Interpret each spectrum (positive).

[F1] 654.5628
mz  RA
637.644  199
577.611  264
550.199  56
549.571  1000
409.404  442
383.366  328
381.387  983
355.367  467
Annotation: The ion is C39H76NO6+. A better scan would help confirm this. Eluted at 3651 s.

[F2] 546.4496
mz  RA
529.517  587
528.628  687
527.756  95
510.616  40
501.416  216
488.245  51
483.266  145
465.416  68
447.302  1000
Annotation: The ion is C34H60NO4+. A better scan would help confirm this. Much of the strong signal is not assigned to this ion. Eluted at 3668 s.

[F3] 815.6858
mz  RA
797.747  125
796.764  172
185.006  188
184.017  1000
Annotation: Best ion formula, uncertain: C47H94N2O6P+. The selected precursor is its M+2 isotope peak. Eluted at 3623 s.

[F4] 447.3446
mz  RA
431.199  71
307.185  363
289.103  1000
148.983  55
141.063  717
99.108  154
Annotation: Best ion formula, uncertain: C28H47O4+. Much of the strong signal is not assigned to this ion. Eluted at 3608 s.

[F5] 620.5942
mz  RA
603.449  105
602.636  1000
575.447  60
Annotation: Best ion formula, uncertain: C40H78NO3+. This ion alone may not settle the call. Much of the strong signal is not assigned to this ion. Eluted at 3599 s.

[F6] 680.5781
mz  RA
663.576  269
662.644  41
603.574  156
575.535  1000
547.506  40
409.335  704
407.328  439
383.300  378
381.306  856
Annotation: Best ion formula, uncertain: C41H78NO6+. Eluted at 3679 s.

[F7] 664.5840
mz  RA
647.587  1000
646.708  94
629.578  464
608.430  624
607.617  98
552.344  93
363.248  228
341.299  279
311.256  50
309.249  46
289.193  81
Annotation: Best ion formula, uncertain: C41H78NO5+. Eluted at 3613 s.

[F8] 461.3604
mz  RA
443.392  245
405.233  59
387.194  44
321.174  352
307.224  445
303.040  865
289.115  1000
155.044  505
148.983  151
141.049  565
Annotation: The ion is C29H49O4+. A better scan would help confirm this. Much of the strong signal is not assigned to this ion. Eluted at 3626 s.

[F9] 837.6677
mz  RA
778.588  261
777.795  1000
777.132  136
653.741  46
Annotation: Best ion formula, uncertain: C47H93N2NaO6P+. The selected precursor is its M+2 isotope peak. Eluted at 3634 s.

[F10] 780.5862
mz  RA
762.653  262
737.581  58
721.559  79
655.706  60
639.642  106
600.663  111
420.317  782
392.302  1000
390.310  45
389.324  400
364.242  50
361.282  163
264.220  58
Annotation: The ion is C45H83NO7P+. A better scan would help confirm this. Eluted at 3649 s.

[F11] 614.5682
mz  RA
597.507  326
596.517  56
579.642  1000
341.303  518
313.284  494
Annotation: Best ion formula, uncertain: C37H76NO5+. Much of the strong signal is not assigned to this ion. Eluted at 3677 s.

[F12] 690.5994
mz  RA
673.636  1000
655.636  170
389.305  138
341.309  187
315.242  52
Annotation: The ion is C43H80NO5+. A better scan would help confirm this. Much of the strong signal is not assigned to this ion. Eluted at 3663 s.

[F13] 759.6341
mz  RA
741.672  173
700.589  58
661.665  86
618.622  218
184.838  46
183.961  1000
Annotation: Best ion formula, uncertain: C43H88N2O6P+. Much of the strong signal is not assigned to this ion. Eluted at 3598 s.

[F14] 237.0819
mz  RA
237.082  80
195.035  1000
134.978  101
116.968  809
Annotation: Likely calcium adduct ion: CaC8H21O3S+. (p = 0.93). Eluted at 3603 s.

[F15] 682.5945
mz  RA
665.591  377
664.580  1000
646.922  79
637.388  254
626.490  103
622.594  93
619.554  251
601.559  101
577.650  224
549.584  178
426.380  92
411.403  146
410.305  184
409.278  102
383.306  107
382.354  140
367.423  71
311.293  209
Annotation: Best ion formula, uncertain: C41H80NO6+. Eluted at 3657 s.

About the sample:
Organism: Mus musculus
MS platform: LTQ Orbitrap Velos Pro
Study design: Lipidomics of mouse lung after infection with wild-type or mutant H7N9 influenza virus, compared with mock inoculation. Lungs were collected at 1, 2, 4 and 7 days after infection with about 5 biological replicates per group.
Sample: material: lung; method: lipidomics LC-MS/MS positive mode, LTQ Orbitrap Velos Pro; time: 7 days; treatment: mock inoculation (PBS)
Dataset: Mouse lung lipidomics response to a wild type infectious clone of H7N9 Influenza virus and mutants
